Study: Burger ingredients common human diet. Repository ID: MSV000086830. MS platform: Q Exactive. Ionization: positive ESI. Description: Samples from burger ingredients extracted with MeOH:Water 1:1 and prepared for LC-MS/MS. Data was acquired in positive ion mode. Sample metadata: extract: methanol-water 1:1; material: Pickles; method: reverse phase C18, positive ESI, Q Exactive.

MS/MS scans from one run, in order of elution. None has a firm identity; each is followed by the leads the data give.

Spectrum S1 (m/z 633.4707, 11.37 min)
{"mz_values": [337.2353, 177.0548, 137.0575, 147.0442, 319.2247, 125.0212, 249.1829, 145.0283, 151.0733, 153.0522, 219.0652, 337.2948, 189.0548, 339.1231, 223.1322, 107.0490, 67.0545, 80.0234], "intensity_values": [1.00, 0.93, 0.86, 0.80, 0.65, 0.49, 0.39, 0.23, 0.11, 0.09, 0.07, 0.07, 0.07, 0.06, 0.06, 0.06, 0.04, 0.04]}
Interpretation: Tentative composition C36H66NaO7+. Another ion of the same compound would help confirm this.
Peaks: 107.0490 C7H7O+; 125.0212 C4H6NaO3+; 137.0575 C6H10NaO2+; 145.0283 C9H5O2+; 147.0442 C9H7O2+; 151.0733 C7H12NaO2+; 153.0522 C6H10NaO3+; 177.0548 C10H9O3+; 189.0548 C11H9O3+; 219.0652 C12H11O4+; 223.1322 C13H19O3+; 249.1829 C14H26NaO2+; 319.2247 C18H32NaO3+; 337.2353 C18H34NaO4+

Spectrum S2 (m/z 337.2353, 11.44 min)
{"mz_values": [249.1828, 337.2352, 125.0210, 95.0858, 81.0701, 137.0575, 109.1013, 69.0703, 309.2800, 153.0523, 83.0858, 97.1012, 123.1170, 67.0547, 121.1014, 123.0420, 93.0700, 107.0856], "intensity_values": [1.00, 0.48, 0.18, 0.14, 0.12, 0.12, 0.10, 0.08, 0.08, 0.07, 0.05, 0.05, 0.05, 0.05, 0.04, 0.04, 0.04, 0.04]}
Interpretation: Tentative composition C18H34NaO4+. Another ion of the same compound would help confirm this.
Peaks: 67.0547 C5H7+; 69.0703 C5H9+; 81.0701 C6H9+; 83.0858 C6H11+; 95.0858 C7H11+; 97.1012 C7H13+; 109.1013 C8H13+; 123.0420 C5H8NaO2+; 123.1170 C9H15+; 125.0210 C4H6NaO3+; 137.0575 C6H10NaO2+; 153.0523 C6H10NaO3+; 249.1828 C14H26NaO2+ (C4H8O2 lost); 337.2352 precursor

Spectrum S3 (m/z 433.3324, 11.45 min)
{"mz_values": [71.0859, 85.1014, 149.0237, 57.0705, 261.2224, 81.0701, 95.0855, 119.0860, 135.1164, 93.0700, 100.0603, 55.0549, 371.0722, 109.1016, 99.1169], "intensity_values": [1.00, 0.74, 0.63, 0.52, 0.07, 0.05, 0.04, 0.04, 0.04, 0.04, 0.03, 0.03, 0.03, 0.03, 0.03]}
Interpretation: Ion C27H45O4+, likely [M+H]+ of C27H44O4; structure open.
Peaks: 57.0705 C4H9+; 71.0859 C5H11+; 81.0701 C6H9+; 85.1014 C6H13+; 149.0237 C8H5O3+; 261.2224 C18H29O+
Possible structures for C27H44O4 [M+H]+ (probability): CC(C)CCCCCCCOC(=O)c1ccccc1C(=O)OCCCCCCC(C)C: 0.14; 2-O-decyl 1-O-nonyl benzene-1,2-dicarboxylate, CCCCCCCCCCOC(=O)c1ccccc1C(=O)OCCCCCCCCC: 0.09; none of these: 0.77

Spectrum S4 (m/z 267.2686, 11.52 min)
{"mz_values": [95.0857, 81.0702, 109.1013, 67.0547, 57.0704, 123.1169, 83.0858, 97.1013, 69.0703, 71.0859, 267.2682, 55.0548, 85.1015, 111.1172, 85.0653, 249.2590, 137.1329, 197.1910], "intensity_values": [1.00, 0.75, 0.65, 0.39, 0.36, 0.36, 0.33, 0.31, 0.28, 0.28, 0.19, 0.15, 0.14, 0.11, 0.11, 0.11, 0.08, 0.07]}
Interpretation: Tentatively the lipid FOH 18:2 (C18H34O, [M+H]+).
Peaks: 55.0548 C4H7+; 57.0704 C4H9+; 67.0547 C5H7+; 69.0703 C5H9+; 71.0859 C5H11+; 81.0702 C6H9+; 83.0858 C6H11+; 85.0653 C5H9O+; 85.1015 C6H13+; 95.0857 C7H11+; 97.1013 C7H13+; 109.1013 C8H13+; 111.1172 C8H15+; 123.1169 C9H15+; 137.1329 C10H17+; 197.1910 C13H25O+ (C5H10 lost); 249.2590 C18H33+ (H2O lost); 267.2682 precursor

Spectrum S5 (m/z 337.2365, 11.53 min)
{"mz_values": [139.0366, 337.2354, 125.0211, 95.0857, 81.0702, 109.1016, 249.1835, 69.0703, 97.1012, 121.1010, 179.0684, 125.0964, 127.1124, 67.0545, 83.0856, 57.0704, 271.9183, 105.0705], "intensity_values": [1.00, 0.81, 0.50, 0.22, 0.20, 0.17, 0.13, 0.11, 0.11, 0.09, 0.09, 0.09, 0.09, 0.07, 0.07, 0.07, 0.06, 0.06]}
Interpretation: Tentative composition C18H34NaO4+. Another ion of the same compound would help confirm this.
Peaks: 57.0704 C4H9+; 67.0545 C5H7+; 69.0703 C5H9+; 81.0702 C6H9+; 83.0856 C6H11+; 95.0857 C7H11+; 97.1012 C7H13+; 105.0705 C8H9+; 109.1016 C8H13+; 125.0211 C4H6NaO3+; 125.0964 C8H13O+; 127.1124 C8H15O+; 139.0366 C5H8NaO3+; 179.0684 C8H12NaO3+; 249.1835 C14H26NaO2+ (C4H8O2 lost); 337.2354 precursor

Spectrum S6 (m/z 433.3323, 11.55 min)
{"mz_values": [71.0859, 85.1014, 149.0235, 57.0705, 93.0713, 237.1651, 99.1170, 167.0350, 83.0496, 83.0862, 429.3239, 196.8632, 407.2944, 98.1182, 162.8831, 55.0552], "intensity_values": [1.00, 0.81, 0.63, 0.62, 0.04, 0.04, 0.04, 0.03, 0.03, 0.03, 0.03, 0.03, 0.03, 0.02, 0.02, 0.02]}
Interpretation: Ion C27H45O4+, likely [M+H]+ of C27H44O4; structure open. Likely class: Benzene and substituted derivatives.
Peaks: 57.0705 C4H9+; 71.0859 C5H11+; 85.1014 C6H13+; 149.0235 C8H5O3+
Possible structures for C27H44O4 [M+H]+ (probability): CC(C)CCCCCCCOC(=O)c1ccccc1C(=O)OCCCCCCC(C)C: 0.14; 2-O-decyl 1-O-nonyl benzene-1,2-dicarboxylate, CCCCCCCCCCOC(=O)c1ccccc1C(=O)OCCCCCCCCC: 0.09; none of these: 0.77

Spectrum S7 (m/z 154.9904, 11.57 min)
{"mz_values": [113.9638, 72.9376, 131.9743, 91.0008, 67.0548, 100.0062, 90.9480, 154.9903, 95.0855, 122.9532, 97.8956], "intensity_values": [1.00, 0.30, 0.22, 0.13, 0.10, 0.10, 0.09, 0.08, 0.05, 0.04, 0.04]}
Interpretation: Likely inorganic or metal-containing ion.

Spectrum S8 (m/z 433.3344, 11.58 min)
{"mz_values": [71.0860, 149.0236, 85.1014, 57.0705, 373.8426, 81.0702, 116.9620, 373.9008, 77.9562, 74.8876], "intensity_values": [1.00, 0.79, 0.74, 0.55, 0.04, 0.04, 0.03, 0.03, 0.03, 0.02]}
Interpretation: Tentative formulas, best first: C24H49O4S+ (81% of fragment height). If right, neutral C24H48O4S, [M+H]+. Under C24H49O4S+: assigned ions: 85.1014 C6H13+, 71.0860 C5H11+, 57.0705 C4H9+.

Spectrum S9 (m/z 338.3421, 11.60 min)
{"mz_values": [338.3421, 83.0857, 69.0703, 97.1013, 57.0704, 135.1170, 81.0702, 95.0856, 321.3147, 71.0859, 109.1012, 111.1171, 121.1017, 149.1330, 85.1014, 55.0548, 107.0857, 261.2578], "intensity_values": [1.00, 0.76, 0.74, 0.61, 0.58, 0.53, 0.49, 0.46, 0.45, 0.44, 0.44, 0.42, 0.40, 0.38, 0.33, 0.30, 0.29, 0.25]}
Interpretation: Ion C22H44NO+, likely [M+H]+ of C22H43NO; structure open. Likely class: Fatty Acyls.
Peaks: 55.0548 C4H7+; 57.0704 C4H9+; 69.0703 C5H9+; 71.0859 C5H11+; 81.0702 C6H9+; 83.0857 C6H11+; 85.1014 C6H13+; 95.0856 C7H11+; 97.1013 C7H13+; 107.0857 C8H11+; 109.1012 C8H13+; 111.1171 C8H15+; 149.1330 C11H17+; 261.2578 C19H33+ (C3H11NO lost); 321.3147 C22H41O+ (NH3 lost); 338.3421 precursor

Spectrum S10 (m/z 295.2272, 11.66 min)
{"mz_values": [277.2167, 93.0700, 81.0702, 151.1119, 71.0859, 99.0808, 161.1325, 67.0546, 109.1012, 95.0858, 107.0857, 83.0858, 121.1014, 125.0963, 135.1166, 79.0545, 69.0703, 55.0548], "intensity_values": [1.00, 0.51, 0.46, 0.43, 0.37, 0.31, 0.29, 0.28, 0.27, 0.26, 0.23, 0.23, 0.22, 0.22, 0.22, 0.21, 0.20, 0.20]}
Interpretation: Ion C18H31O3+, likely [M+H]+ of C18H30O3; structure open.
Peaks: 55.0548 C4H7+; 67.0546 C5H7+; 69.0703 C5H9+; 71.0859 C5H11+; 79.0545 C6H7+; 81.0702 C6H9+; 83.0858 C6H11+; 93.0700 C7H9+; 95.0858 C7H11+; 99.0808 C6H11O+; 107.0857 C8H11+; 109.1012 C8H13+; 125.0963 C8H13O+; 151.1119 C10H15O+; 161.1325 C12H17+; 277.2167 C18H29O2+ (H2O lost)

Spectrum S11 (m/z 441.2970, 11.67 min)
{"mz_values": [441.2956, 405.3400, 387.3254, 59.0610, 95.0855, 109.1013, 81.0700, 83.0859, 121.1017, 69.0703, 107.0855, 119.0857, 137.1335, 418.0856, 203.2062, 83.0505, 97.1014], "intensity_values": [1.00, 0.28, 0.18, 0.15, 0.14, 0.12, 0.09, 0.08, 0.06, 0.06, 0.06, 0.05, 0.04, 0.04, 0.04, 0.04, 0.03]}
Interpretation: The ion is C26H42NaO4+. Another ion of the same compound would help confirm this.
Peaks: 69.0703 C5H9+; 81.0700 C6H9+; 83.0859 C6H11+; 95.0855 C7H11+; 97.1014 C7H13+; 107.0855 C8H11+; 109.1013 C8H13+; 119.0857 C9H11+; 137.1335 C10H17+; 441.2956 precursor

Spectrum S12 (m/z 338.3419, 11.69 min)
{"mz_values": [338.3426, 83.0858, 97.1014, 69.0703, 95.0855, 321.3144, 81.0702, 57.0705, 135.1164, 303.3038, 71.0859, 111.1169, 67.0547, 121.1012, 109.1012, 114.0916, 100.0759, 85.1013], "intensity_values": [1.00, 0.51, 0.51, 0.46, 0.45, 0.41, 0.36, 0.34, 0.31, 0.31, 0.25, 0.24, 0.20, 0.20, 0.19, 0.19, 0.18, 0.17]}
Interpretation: Ion C22H44NO+, likely [M+H]+ of C22H43NO; structure open.
Peaks: 57.0705 C4H9+; 67.0547 C5H7+; 69.0703 C5H9+; 71.0859 C5H11+; 81.0702 C6H9+; 83.0858 C6H11+; 85.1013 C6H13+; 95.0855 C7H11+; 97.1014 C7H13+; 100.0759 C5H10NO+; 109.1012 C8H13+; 111.1169 C8H15+; 114.0916 C6H12NO+; 303.3038 C22H39+ (H2O + NH3 lost); 321.3144 C22H41O+ (NH3 lost); 338.3426 precursor

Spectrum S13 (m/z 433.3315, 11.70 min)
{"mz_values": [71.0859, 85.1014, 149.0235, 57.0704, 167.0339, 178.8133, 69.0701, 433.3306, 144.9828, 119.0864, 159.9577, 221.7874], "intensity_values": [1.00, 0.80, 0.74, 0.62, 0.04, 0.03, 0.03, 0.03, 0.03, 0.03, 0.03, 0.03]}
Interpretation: Ion C27H45O4+, likely [M+H]+ of C27H44O4; structure open. Likely class: Benzene and substituted derivatives.
Peaks: 57.0704 C4H9+; 71.0859 C5H11+; 85.1014 C6H13+; 149.0235 C8H5O3+; 433.3306 precursor
Possible structures for C27H44O4 [M+H]+ (probability): CC(C)CCCCCCCOC(=O)c1ccccc1C(=O)OCCCCCCC(C)C: 0.14; 2-O-decyl 1-O-nonyl benzene-1,2-dicarboxylate, CCCCCCCCCCOC(=O)c1ccccc1C(=O)OCCCCCCCCC: 0.09; none of these: 0.77

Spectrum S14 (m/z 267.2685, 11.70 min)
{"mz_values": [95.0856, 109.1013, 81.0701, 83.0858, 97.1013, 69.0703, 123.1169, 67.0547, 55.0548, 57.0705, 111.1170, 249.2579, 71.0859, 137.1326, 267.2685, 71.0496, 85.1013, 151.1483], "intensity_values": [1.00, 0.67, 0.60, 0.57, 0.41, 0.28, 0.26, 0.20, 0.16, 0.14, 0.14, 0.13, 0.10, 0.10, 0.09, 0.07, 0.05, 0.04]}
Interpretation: Tentatively the lipid FOH 18:2 (C18H34O, [M+H]+).
Peaks: 55.0548 C4H7+; 57.0705 C4H9+; 67.0547 C5H7+; 69.0703 C5H9+; 71.0496 C4H7O+; 71.0859 C5H11+; 81.0701 C6H9+; 83.0858 C6H11+; 85.1013 C6H13+; 95.0856 C7H11+; 97.1013 C7H13+; 109.1013 C8H13+; 111.1170 C8H15+; 123.1169 C9H15+; 137.1326 C10H17+; 151.1483 C11H19+; 249.2579 C18H33+ (H2O lost); 267.2685 precursor

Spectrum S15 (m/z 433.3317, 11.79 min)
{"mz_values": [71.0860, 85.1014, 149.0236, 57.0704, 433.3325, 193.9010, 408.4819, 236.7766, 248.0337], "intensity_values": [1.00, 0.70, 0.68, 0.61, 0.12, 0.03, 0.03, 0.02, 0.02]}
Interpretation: Ion C27H45O4+, likely [M+H]+ of C27H44O4; structure open.
Peaks: 57.0704 C4H9+; 71.0860 C5H11+; 85.1014 C6H13+; 149.0236 C8H5O3+; 433.3325 precursor
Possible structures for C27H44O4 [M+H]+ (probability): CC(C)CCCCCCCOC(=O)c1ccccc1C(=O)OCCCCCCC(C)C: 0.14; 2-O-decyl 1-O-nonyl benzene-1,2-dicarboxylate, CCCCCCCCCCOC(=O)c1ccccc1C(=O)OCCCCCCCCC: 0.09; none of these: 0.77

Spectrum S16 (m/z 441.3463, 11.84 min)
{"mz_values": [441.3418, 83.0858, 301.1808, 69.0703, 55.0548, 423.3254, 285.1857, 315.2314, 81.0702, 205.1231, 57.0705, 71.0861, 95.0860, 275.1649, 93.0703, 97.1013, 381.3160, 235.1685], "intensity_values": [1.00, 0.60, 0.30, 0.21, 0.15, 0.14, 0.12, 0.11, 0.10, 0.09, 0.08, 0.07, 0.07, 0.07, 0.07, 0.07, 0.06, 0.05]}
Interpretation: Small ions: 97.1013 C7H13+, 95.0860 C7H11+, 93.0703 C7H9+, 83.0858 C6H11+, 81.0702 C6H9+, 71.0861 C5H11+, 69.0703 C5H9+, 57.0705 C4H9+, 55.0548 C4H7+.

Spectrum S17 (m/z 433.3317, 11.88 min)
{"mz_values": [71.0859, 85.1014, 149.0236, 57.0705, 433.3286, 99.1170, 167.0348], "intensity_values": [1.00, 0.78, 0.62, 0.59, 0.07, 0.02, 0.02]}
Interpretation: Ion C27H45O4+, likely [M+H]+ of C27H44O4; structure open.
Peaks: 57.0705 C4H9+; 71.0859 C5H11+; 85.1014 C6H13+; 149.0236 C8H5O3+; 433.3286 precursor
Possible structures for C27H44O4 [M+H]+ (probability): CC(C)CCCCCCCOC(=O)c1ccccc1C(=O)OCCCCCCC(C)C: 0.14; 2-O-decyl 1-O-nonyl benzene-1,2-dicarboxylate, CCCCCCCCCCOC(=O)c1ccccc1C(=O)OCCCCCCCCC: 0.09; none of these: 0.77

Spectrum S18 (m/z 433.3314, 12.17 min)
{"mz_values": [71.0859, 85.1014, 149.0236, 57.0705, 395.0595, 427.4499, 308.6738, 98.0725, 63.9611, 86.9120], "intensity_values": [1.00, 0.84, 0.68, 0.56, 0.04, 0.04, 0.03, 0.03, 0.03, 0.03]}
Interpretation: Ion C27H45O4+, likely [M+H]+ of C27H44O4; structure open.
Peaks: 57.0705 C4H9+; 71.0859 C5H11+; 85.1014 C6H13+; 149.0236 C8H5O3+
Possible structures for C27H44O4 [M+H]+ (probability): CC(C)CCCCCCCOC(=O)c1ccccc1C(=O)OCCCCCCC(C)C: 0.14; 2-O-decyl 1-O-nonyl benzene-1,2-dicarboxylate, CCCCCCCCCCOC(=O)c1ccccc1C(=O)OCCCCCCCCC: 0.09; none of these: 0.77

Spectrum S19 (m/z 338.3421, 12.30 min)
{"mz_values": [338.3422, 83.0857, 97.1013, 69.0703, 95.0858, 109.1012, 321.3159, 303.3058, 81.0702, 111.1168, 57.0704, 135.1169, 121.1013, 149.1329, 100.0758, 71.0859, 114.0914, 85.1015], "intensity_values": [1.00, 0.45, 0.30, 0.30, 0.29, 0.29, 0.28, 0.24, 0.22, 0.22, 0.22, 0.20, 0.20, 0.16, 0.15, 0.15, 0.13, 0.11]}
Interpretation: Ion C22H44NO+, likely [M+H]+ of C22H43NO; structure open.
Peaks: 57.0704 C4H9+; 69.0703 C5H9+; 71.0859 C5H11+; 81.0702 C6H9+; 83.0857 C6H11+; 85.1015 C6H13+; 95.0858 C7H11+; 97.1013 C7H13+; 100.0758 C5H10NO+; 109.1012 C8H13+; 111.1168 C8H15+; 114.0914 C6H12NO+; 149.1329 C11H17+; 303.3058 C22H39+ (H2O + NH3 lost); 321.3159 C22H41O+ (NH3 lost); 338.3422 precursor

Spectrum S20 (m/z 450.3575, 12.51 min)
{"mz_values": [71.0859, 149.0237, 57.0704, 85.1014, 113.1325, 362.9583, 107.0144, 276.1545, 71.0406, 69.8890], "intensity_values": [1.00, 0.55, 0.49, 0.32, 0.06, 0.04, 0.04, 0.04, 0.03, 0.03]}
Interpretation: Ion C27H48NO4+, likely [M+NH4]+ of C27H44O4; structure open.
Peaks: 57.0704 C4H9+; 71.0859 C5H11+; 85.1014 C6H13+; 113.1325 C8H17+; 149.0237 C8H5O3+
Possible structures for C27H44O4 [M+NH4]+ (probability): CC(C)CCCCCCCOC(=O)c1ccccc1C(=O)OCCCCCCC(C)C: 0.11; none of these: 0.89

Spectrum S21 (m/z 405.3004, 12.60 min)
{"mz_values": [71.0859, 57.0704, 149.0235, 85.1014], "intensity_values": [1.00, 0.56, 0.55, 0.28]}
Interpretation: Ion C25H41O4+, likely [M+H]+ of C25H40O4; structure open.
Peaks: 57.0704 C4H9+; 71.0859 C5H11+; 85.1014 C6H13+; 149.0235 C8H5O3+
Possible structures for C25H40O4 [M+H]+ (probability): 1-O-heptyl 2-O-(8-methylnonyl) benzene-1,2-dicarboxylate, CCCCCCCOC(=O)c1ccccc1C(=O)OCCCCCCCC(C)C: 0.20; CC(C)CCCCCCCOC(=O)c1ccccc1C(=O)OCCCCC(C)C (in silico): 0.10; CC(C)CCCCCCOC(=O)c1ccccc1C(=O)OCCCCCC(C)C: 0.05; CCCCCCCCCCOC(=O)c1ccccc1C(=O)OC(C(C)C)C(C)C: 0.04; none of these: 0.61

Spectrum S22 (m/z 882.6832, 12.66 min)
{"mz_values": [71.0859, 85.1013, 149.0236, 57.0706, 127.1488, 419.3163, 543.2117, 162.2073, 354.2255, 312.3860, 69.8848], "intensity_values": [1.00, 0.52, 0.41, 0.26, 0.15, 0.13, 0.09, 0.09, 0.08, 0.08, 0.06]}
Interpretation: Tentatively 2-O-(8-methylnonyl) 1-O-nonyl benzene-1,2-dicarboxylate, CCCCCCCCCOC(=O)c1ccccc1C(=O)OCCCCCCCC(C)C or a related isomer (C27H44O4, [2M+NH4]+). Another ion of the same compound would help confirm this.
Peaks: 57.0706 C4H9+; 71.0859 C5H11+; 85.1013 C6H13+; 127.1488 C9H19+; 149.0236 C8H5O3+; 419.3163 C26H43O4+

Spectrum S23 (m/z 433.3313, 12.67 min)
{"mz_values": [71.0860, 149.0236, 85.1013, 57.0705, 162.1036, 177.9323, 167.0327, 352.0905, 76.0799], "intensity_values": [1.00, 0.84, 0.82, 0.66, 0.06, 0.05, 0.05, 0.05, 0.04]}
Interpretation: Ion C27H45O4+, likely [M+H]+ of C27H44O4; structure open.
Peaks: 57.0705 C4H9+; 71.0860 C5H11+; 85.1013 C6H13+; 149.0236 C8H5O3+
Possible structures for C27H44O4 [M+H]+ (probability): CC(C)CCCCCCCOC(=O)c1ccccc1C(=O)OCCCCCCC(C)C: 0.14; 2-O-decyl 1-O-nonyl benzene-1,2-dicarboxylate, CCCCCCCCCCOC(=O)c1ccccc1C(=O)OCCCCCCCCC: 0.09; none of these: 0.77

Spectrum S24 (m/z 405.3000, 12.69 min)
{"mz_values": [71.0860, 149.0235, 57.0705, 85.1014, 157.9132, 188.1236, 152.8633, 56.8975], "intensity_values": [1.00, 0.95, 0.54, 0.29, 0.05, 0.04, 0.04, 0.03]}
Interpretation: Ion C25H41O4+, likely [M+H]+ of C25H40O4; structure open. Likely class: Benzene and substituted derivatives.
Peaks: 57.0705 C4H9+; 71.0860 C5H11+; 85.1014 C6H13+; 149.0235 C8H5O3+
Possible structures for C25H40O4 [M+H]+ (probability): 1-O-heptyl 2-O-(8-methylnonyl) benzene-1,2-dicarboxylate, CCCCCCCOC(=O)c1ccccc1C(=O)OCCCCCCCC(C)C: 0.20; CC(C)CCCCCCCOC(=O)c1ccccc1C(=O)OCCCCC(C)C (in silico): 0.10; CC(C)CCCCCCOC(=O)c1ccccc1C(=O)OCCCCCC(C)C: 0.05; CCCCCCCCCCOC(=O)c1ccccc1C(=O)OC(C(C)C)C(C)C: 0.04; none of these: 0.61

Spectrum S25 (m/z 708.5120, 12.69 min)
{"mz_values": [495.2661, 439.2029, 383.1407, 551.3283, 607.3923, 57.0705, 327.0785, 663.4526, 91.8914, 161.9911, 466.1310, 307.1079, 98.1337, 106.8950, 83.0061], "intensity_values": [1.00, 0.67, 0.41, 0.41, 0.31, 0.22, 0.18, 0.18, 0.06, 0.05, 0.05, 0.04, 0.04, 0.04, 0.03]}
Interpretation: Mass differences fit C2H7N to 663.4526. Small ions: 57.0705 C4H9+.
